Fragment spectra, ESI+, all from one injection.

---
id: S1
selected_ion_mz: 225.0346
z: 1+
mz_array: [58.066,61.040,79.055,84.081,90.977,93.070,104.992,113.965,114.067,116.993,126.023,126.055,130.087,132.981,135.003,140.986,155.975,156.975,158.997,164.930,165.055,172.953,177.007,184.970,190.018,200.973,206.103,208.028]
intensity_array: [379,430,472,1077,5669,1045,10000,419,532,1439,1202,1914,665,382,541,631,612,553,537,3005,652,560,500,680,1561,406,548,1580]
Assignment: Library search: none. No confident formula. Small ions: 126.055 C6H8NO2+, 93.070 C7H9+. Retention time: 0.8 min.

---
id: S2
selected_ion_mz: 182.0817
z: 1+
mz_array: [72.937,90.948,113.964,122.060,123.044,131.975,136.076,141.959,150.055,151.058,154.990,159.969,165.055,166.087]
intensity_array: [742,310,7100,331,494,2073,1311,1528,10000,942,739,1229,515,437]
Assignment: C9H12NO3+; most likely C9H11NO3 as [M+H]+. No structure assigned. Much of the strong signal is not assigned to this ion. Retention time: 1.1 min.

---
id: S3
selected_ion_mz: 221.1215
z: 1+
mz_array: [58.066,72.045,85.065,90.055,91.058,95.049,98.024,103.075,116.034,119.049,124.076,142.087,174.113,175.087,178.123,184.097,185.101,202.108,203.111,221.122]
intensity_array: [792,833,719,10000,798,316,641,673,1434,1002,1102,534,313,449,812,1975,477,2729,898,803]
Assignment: [M+H]+ of C9H17NO5, probably pantothenic acid, CC(C)(CO)C(O)C(=O)NCCC(=O)O. What was isolated is the M+1 isotope of that ion. Estimated probability 0.81. Retention time: 1.9 min.

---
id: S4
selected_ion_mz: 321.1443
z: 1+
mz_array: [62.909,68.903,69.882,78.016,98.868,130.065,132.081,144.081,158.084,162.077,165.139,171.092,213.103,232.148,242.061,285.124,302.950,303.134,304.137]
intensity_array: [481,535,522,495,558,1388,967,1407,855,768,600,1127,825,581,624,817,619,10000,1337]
label: [null,null,null,null,null,"C9H8N+ (loss of C7H13NO5)","C9H10N+ (loss of C7H11NO5)","C10H10N+ (loss of C6H11NO5)",null,"C6H12NO4+ (loss of C10H9NO)","C10H17N2+ (loss of C6H4O5)","C11H11N2+ (loss of C5H10O5)","C13H13N2O+ (loss of C3H8O4)",null,null,"C16H17N2O3+ (loss of 2 H2O)",null,"C16H19N2O4+ (loss of H2O)",null]
Assignment: Best ion formula, uncertain: C16H21N2O5+. A better scan would help confirm this. Estimated probability 0.88. Retention time: 2.6 min.

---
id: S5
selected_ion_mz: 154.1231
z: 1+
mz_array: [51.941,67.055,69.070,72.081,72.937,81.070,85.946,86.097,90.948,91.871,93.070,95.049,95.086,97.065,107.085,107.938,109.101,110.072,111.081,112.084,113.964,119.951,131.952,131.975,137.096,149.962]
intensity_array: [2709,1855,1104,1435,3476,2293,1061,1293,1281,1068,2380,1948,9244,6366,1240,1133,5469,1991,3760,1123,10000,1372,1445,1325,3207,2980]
label: [null,"C5H7+ (loss of C4H9NO)","C5H9+ (loss of C4H7NO)","C4H10N+ (loss of C5H6O)",null,"C6H9+ (loss of C3H7NO)",null,"C5H12N+ (loss of C4H4O)",null,null,"C7H9+ (loss of C2H7NO)","C6H7O+ (loss of C3H9N)","C7H11+ (loss of C2H5NO)","C6H9O+ (loss of C3H7N)","C8H11+ (loss of CH5NO)",null,"C8H13+ (loss of CH3NO)",null,"C7H11O+ (loss of C2H5N)",null,null,null,null,null,"C9H13O+ (loss of NH3)",null]
Assignment: Best ion formula, uncertain: C9H16NO+. Estimated probability 0.90. Retention time: 3.4 min.
Possible structures (probability): gabapentin, NCC1(CC(=O)O)CCCCC1 as [M+H-H2O]+ 0.30; Gabapentin-lactam, O=C1CC2(CCCCC2)CN1 as [M+H]+ 0.13; not listed 0.57

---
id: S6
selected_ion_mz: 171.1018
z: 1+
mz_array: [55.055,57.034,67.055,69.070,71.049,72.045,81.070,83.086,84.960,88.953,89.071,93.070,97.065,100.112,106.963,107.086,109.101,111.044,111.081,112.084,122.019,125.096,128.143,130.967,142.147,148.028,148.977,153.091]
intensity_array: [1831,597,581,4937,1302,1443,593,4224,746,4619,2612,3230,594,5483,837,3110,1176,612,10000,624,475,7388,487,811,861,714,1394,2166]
label: ["C4H7+ (loss of C5H8O3)","C3H5O+ (loss of C6H10O2)","C5H7+ (loss of C4H8O3)","C5H9+ (loss of C4H6O3)","C4H7O+ (loss of C5H8O2)",null,"C6H9+ (loss of C3H6O3)","C6H11+ (loss of C3H4O3)",null,null,null,"C7H9+ (loss of C2H6O3)","C6H9O+ (loss of C3H6O2)",null,null,"C8H11+ (loss of CH2O2 + H2O)","C8H13+ (loss of CH2O3)","C6H7O2+ (loss of C3H8O)","C7H11O+ (loss of C2H4O2)",null,null,"C8H13O+ (loss of CH2O2)",null,null,null,null,null,"C9H13O2+ (loss of H2O)"]
Assignment: C9H15O3+; most likely C9H14O3 as [M+H]+. No structure assigned. Estimated probability 0.89. Retention time: 3.8 min.

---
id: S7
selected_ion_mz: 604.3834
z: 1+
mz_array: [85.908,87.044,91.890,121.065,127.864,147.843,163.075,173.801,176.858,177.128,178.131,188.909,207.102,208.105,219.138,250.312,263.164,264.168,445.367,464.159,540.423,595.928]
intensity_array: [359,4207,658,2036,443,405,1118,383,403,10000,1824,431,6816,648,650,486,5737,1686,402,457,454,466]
label: [null,"C4H7O2+",null,"C8H9O+",null,null,"C10H11O2+",null,null,"C12H17O+ (*Cc1cc(C)c(O)c(C(C)(C)C)c1)",null,null,"C12H15O3+",null,"C14H19O2+ (*C(=O)CCc1cc(C)c(O)c(C(C)(C)C)c1)",null,"C16H23O3+ (*CCOC(=O)CCc1cc(C)c(O)c(C(C)(C)C)c1)",null,"C29H49O3+ (loss of C5H5NO5)",null,null,null]
Assignment: [M+NH4]+ of C34H50O8, probably Cc1cc(CCC(=O)OCCOCCOCCOC(=O)CCc2cc(C)c(O)c(C(C)(C)C)c2)cc(C(C)(C)C)c1O. Likely class: Benzene and substituted derivatives. Estimated probability 0.85. Retention time: 7.1 min.
Possible structures for C34H50O8 [M+NH4]+ (probability): Cc1cc(CCC(=O)OCCOCCOCCOC(=O)CCc2cc(C)c(O)c(C(C)(C)C)c2)cc(C(C)(C)C)c1O 0.85; not listed 0.15

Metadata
Organism or sample type: Rattus norvegicus
Mass spectrometer: Q Exactive
Sample metadata: sex: male
Study: Nicotine Feeding Response Metabolomics
Keywords: nicotine, untargetted metabolomics
Accession: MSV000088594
